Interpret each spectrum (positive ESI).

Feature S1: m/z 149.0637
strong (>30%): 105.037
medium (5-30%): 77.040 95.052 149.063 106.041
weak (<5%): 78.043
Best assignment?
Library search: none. Candidate ion formulas, none certain: C6H13O2S+ 0.29. tR 2.7 min.

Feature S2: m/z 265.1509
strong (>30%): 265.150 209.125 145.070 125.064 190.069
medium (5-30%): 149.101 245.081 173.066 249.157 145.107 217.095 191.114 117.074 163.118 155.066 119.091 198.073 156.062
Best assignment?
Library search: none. No confident formula. Mass differences fit C6H10O4 to 119.091. tR 3.5 min.

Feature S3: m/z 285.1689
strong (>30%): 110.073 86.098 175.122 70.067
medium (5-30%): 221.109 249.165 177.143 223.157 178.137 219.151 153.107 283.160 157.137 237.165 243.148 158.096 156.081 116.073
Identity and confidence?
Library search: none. No confident formula. Mass differences fit CH4S to 237.165. Low-mass fragments fit 86.098 C5H12N+, 70.067 C4H8N+. Often a marker: 86.098 (leucine or isoleucine immonium), 70.067 (proline immonium); isomers are possible. tR 2.3 min.

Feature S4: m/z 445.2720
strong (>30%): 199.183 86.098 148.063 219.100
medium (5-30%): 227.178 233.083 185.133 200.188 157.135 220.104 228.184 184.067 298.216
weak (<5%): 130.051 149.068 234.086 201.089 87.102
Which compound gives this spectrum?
Likely formula C20H36N4O7 ([M+H]+, ion C20H37N4O7+). tR 1.8 min.
Annotated peaks: 185.133 = C14H17+ | 157.135 = C8H17N2O+ | 130.051 = C5H8NO3+ | 86.098 = C5H12N+

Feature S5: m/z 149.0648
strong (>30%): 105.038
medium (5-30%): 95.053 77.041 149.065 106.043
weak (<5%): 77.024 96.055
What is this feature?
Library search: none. Candidate ion formulas, none certain: C6H13O2S+ 0.14. tR 3.2 min.

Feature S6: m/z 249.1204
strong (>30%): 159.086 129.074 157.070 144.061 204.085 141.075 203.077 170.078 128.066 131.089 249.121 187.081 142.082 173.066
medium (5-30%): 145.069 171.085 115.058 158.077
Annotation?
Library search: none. No confident formula. tR 3.1 min.

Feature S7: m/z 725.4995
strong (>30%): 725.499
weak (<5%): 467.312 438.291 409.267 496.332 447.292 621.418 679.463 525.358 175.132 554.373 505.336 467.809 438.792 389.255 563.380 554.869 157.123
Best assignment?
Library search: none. No confident formula. Mass differences fit C2H6O to 679.463. tR 12.1 min.

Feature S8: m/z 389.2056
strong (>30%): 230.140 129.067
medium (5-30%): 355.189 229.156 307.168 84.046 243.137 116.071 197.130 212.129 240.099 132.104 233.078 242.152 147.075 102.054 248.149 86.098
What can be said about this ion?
Likely formula C16H28N4O7 ([M+H]+, ion C16H29N4O7+). tR 1.0 min.
Possible structures for C16H28N4O7 [M+H]+ (probability): 7% Glu-Gln-Leu, CC(C)CC(NC(=O)C(CCC(N)=O)NC(=O)C(N)CCC(=O)O)C(=O)O | 4% Gln-Glu-Ile, CCC(C)C(NC(=O)C(CCC(=O)O)NC(=O)C(N)CCC(N)=O)C(=O)O | 89% not listed
Annotated peaks: 248.149 = C11H22NO5+ | 242.152 = C11H20N3O3+ | 240.099 = C10H14N3O4+ | 233.078 = C8H13N2O6+ | 230.140 = C11H20NO4+ | 229.156 = C11H21N2O3+ | 212.129 = C11H18NO3+ | 197.130 = C10H17N2O2+ | 147.075 = C5H11N2O3+ | 132.104 = C6H14NO2+ | 129.067 = C5H9N2O2+ | 116.071 = C5H10NO2+ | 102.054 = C4H8NO2+ | 86.098 = C5H12N+ | 84.046 = C4H6NO+

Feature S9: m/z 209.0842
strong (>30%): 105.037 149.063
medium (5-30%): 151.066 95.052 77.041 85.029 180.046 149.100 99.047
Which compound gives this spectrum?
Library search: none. Candidate ion formulas, none certain: C8H17O4S+ 0.31. Mass differences fit C2H4O2 to 149.063. Low-mass fragments fit 85.029 C4H5O2+. tR 2.7 min.

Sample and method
Sample origin: Homo sapiens
Mass spectrometer: maXis
Preparation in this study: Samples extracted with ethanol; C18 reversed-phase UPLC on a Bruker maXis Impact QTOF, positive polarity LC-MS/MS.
Clinical group: healthy late preterm infant
Method: C18 RP-UPLC maXis Impact positive mode
Material: oral cavity swab
Keywords: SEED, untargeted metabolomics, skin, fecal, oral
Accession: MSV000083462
